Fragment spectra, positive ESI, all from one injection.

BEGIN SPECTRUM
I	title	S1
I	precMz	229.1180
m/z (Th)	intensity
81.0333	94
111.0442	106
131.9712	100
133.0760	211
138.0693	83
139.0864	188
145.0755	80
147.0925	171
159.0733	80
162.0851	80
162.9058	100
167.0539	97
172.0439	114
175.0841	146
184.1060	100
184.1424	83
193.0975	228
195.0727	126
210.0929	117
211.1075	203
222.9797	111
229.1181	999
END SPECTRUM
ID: Precursor loses H2O to 211.1075, 2 H2O to 193.0975. Composition C10H17N2O4+; not identified further. RT 31 s.

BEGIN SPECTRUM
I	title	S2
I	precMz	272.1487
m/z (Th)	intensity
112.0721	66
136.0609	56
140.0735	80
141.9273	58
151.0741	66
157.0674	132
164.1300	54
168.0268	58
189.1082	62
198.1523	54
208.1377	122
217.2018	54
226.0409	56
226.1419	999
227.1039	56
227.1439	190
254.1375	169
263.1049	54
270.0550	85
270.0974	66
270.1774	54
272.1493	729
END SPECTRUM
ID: Precursor loses H2O to 254.1375. Tentative composition C13H22NO5+. This scan alone may not settle the call. RT 58 s.

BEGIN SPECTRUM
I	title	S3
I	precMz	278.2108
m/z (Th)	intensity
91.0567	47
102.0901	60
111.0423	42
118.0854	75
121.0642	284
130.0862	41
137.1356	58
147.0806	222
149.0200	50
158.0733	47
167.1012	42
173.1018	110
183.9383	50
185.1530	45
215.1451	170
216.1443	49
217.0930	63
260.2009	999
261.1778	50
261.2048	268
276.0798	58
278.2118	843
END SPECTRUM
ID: Precursor loses H2O to 260.2009. Ion C17H28NO2+, likely [M+H]+ of C17H27NO2; structure open. Confidence 0.90. RT 197 s.
Candidates for C17H27NO2 [M+H]+, with the chance of each: 0.26 Venlafaxine, COc1ccc(C(CN(C)C)C2(O)CCCCC2)cc1; 0.11 COc1cccc(C2(O)CCCCC2CCN(C)C)c1; 0.63 something else

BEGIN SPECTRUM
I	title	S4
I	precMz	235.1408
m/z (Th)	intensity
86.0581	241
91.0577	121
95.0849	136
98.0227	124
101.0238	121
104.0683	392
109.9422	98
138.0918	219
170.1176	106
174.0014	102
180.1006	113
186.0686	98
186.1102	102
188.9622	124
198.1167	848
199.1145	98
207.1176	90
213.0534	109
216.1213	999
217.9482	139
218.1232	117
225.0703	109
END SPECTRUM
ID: Small ions: 170.1176 C9H16NO2+, 95.0849 C7H11+. Formula: undetermined. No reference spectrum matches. RT 112 s.

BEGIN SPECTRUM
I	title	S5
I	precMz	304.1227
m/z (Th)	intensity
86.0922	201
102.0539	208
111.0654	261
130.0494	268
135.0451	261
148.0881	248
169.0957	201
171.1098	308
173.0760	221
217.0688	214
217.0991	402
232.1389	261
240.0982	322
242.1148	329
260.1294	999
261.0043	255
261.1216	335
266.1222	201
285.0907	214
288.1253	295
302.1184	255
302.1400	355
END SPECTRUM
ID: Small ions: 130.0494 C5H8NO3+. Formula: undetermined. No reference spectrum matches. RT 124 s.

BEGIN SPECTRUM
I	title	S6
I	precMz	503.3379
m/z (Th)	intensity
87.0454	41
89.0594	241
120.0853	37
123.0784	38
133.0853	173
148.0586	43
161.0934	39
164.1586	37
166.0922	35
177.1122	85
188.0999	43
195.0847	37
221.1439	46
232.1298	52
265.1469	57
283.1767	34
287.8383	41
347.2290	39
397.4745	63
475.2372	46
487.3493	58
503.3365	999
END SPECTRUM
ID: Small ions: 89.0594 C4H9O2+. Formula: undetermined. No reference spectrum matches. RT 225 s.

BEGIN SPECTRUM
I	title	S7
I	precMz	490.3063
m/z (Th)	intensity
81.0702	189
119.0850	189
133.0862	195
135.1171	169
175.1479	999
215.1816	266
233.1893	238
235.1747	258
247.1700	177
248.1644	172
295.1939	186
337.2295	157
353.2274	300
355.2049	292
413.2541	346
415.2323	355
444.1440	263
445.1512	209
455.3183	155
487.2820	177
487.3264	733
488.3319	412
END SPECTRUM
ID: Small ions: 133.0862 C6H13O3+, 119.0850 C9H11+, 81.0702 C6H9+. Formula: undetermined. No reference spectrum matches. RT 320 s.

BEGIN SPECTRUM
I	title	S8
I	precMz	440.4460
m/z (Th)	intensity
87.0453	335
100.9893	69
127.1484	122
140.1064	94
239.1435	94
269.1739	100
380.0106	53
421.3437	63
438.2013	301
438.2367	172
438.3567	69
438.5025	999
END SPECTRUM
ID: Tentative composition C28H58NO2+. Some main peaks are unassigned, so the spectrum may be mixed. RT 588 s.

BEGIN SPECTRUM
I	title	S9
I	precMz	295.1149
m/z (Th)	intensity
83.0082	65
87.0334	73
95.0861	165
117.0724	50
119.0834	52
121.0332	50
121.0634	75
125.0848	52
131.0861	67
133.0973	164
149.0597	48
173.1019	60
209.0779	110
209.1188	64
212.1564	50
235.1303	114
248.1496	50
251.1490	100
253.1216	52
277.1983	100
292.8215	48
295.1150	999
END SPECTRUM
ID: Precursor loses C6H8O6 to 119.0834. Tentative composition C13H20NaO6+. RT 255 s.

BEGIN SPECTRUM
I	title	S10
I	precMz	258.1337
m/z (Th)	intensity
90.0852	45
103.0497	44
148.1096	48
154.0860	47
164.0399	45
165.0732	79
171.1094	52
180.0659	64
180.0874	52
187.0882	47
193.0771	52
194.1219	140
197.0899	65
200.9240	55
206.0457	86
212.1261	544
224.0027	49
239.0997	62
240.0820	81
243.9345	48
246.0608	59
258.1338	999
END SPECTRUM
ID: Small ions: 154.0860 C8H12NO2+. Formula: undetermined. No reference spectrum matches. RT 31 s.

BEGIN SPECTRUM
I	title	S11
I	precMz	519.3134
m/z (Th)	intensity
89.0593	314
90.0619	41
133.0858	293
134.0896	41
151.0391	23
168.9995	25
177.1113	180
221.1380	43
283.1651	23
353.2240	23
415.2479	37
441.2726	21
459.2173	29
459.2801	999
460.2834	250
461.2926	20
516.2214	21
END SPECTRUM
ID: Small ions: 133.0858 C6H13O3+, 89.0593 C4H9O2+. Formula: undetermined. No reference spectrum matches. RT 162 s.

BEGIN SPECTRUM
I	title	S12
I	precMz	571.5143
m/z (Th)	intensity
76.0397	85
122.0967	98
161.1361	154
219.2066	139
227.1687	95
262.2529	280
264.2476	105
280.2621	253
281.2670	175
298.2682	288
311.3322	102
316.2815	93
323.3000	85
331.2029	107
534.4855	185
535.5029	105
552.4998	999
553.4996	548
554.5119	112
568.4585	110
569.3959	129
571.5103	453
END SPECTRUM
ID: Tentative composition C34H68NO5+. What was isolated is the M+1 isotope of that ion. RT 532 s.

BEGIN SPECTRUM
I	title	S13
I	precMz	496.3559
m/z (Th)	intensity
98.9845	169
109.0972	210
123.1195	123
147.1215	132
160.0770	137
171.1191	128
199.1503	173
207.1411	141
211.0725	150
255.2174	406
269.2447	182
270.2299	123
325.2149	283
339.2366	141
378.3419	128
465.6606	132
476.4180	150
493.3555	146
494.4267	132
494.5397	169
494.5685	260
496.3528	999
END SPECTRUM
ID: Formula: undetermined. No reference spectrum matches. RT 516 s.

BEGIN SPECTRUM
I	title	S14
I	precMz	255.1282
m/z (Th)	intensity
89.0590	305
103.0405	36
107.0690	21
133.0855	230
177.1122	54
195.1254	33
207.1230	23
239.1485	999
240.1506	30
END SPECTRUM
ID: Formula: undetermined. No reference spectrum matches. RT 111 s.

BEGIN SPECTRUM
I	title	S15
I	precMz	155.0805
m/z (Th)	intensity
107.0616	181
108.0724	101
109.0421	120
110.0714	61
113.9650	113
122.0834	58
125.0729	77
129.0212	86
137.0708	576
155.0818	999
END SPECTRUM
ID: Precursor loses H2O to 137.0708. Small ions: 137.0708 C7H9N2O+, 110.0714 C5H8N3+. Formula: undetermined. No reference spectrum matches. RT 32 s.

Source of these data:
Sample origin: Homo sapiens
Instrument: maXis impact HD
Preparation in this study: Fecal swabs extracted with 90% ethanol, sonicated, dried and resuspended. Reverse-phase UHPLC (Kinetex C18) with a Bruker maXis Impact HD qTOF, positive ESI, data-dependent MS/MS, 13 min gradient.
Material: stool (fecal swab)
Extract: 90% ethanol-water
Method: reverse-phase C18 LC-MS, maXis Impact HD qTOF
Data set: American Gut Phase 1 - Metabolomics
Accession: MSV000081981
